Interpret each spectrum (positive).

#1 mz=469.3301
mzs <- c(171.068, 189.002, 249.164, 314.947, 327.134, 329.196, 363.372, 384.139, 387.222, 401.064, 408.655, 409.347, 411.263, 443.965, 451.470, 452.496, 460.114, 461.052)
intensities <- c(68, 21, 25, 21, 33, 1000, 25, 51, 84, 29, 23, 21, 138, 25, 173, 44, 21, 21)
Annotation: Ion formula probably C28H46NaO4+. A better scan would help confirm this. Much of the strong signal is not assigned to this ion. Elutes at 27.5 min.

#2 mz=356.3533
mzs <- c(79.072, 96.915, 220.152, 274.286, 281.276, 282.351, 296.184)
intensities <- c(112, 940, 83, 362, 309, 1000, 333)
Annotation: The ion is C22H46NO2+. Elutes at 27.6 min.

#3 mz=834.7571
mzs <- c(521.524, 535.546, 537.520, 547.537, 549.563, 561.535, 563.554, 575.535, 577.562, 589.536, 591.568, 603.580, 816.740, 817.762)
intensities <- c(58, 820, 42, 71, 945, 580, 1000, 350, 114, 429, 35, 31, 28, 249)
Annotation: Ion formula probably C52H100NO6+. Elutes at 27.6 min.

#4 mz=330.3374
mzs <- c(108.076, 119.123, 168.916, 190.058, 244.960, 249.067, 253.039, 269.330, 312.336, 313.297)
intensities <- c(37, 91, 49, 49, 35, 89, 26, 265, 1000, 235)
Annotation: Ion formula probably C20H44NO2+. Much of the strong signal is not assigned to this ion. Elutes at 27.6 min.

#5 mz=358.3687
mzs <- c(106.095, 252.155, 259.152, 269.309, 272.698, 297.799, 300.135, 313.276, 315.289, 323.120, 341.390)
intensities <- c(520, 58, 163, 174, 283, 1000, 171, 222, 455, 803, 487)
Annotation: Ion formula probably C22H48NO2+. Much of the strong signal is not assigned to this ion. Elutes at 27.6 min.

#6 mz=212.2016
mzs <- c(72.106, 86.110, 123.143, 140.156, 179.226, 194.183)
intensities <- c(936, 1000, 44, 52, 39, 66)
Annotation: Ion formula probably C13H26NO+. (p = 0.85). Elutes at 27.7 min.

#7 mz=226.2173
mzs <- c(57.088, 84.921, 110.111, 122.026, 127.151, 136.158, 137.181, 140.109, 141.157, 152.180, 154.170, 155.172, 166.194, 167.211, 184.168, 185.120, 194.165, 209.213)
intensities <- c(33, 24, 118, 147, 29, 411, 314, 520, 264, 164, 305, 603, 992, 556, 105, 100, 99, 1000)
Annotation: Ion formula probably C14H28NO+. A better scan would help confirm this. Much of the strong signal is not assigned to this ion. Elutes at 27.7 min.

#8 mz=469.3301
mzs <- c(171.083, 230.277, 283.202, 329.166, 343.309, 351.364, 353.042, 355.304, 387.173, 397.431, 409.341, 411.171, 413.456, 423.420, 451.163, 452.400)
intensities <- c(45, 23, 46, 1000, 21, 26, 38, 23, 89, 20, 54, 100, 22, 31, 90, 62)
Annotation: Ion formula probably C28H46NaO4+. A better scan would help confirm this. Much of the strong signal is not assigned to this ion. Elutes at 27.7 min.

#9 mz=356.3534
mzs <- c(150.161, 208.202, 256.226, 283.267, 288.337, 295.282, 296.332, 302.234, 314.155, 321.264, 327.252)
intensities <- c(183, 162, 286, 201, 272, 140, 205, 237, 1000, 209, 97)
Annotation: Likely formula C22H45NO2 ([M+H]+, ion C22H46NO2+). Much of the strong signal is not assigned to this ion. Elutes at 27.7 min.

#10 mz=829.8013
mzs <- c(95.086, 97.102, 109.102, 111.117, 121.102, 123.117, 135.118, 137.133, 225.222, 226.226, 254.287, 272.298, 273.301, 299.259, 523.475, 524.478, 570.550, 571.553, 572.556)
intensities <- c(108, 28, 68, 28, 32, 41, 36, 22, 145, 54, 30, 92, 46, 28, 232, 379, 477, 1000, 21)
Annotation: By mass alone: 109.102 C8H13+, 95.086 C7H11+. No formula scored well. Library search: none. Elutes at 27.7 min.

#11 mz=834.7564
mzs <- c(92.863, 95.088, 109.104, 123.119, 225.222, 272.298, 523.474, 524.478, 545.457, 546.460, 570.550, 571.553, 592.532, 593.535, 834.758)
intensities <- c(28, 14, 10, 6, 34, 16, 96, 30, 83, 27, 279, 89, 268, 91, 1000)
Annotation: Ion formula probably C52H100NO6+. A better scan would help confirm this. Elutes at 27.7 min.

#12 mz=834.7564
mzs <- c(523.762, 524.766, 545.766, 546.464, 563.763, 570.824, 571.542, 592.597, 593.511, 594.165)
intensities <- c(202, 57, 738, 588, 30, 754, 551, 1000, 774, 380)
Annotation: Ion formula probably C52H100NO6+. Elutes at 27.7 min.

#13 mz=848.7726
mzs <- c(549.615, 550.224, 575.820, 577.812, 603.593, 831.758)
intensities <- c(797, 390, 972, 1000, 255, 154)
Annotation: Ion formula probably C53H102NO6+. A better scan would help confirm this. Much of the strong signal is not assigned to this ion. Elutes at 27.8 min.

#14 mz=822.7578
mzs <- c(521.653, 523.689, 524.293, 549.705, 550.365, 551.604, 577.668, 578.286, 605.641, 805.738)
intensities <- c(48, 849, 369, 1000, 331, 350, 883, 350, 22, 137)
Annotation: Ion formula probably C51H100NO6+. Elutes at 27.8 min.

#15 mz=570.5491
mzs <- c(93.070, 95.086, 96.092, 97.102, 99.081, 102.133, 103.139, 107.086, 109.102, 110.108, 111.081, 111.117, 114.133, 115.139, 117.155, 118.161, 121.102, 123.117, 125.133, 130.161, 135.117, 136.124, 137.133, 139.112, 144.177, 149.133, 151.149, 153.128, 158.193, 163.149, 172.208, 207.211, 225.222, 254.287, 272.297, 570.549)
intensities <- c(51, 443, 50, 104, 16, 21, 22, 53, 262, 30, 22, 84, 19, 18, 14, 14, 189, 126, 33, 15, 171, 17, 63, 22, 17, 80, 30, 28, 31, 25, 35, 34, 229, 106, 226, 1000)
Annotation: By mass alone: 163.149 C12H19+, 153.128 C10H17O+, 151.149 C11H19+, 149.133 C11H17+, 137.133 C10H17+, 135.117 C10H15+, 125.133 C9H17+, 123.117 C9H15+, 121.102 C9H13+, 111.117 C8H15+, 111.081 C7H11O+, 109.102 C8H13+, 107.086 C8H11+, 97.102 C7H13+, 95.086 C7H11+, 93.070 C7H9+. No formula scored well. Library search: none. Elutes at 27.8 min.

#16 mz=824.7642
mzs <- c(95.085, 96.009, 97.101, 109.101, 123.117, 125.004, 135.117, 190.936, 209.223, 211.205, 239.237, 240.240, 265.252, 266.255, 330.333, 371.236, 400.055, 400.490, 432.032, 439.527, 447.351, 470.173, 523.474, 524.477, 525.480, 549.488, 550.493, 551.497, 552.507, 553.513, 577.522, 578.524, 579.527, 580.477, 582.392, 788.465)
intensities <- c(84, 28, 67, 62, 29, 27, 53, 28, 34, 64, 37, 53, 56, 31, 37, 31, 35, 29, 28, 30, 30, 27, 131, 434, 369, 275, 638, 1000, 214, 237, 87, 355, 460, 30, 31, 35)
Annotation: Ion formula probably C51H100NO6+. What was isolated is the M+2 isotope of that ion. Elutes at 27.8 min.

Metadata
Sample origin: Homo sapiens
Instrument: LTQ Orbitrap Velos
Study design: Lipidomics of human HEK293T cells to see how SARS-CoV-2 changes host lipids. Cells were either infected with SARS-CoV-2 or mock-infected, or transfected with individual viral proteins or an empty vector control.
Time: 48 h
Treatment: viral protein NSP5 C145A mutant plasmid
Strain: HEK293T
Material: cells
Study: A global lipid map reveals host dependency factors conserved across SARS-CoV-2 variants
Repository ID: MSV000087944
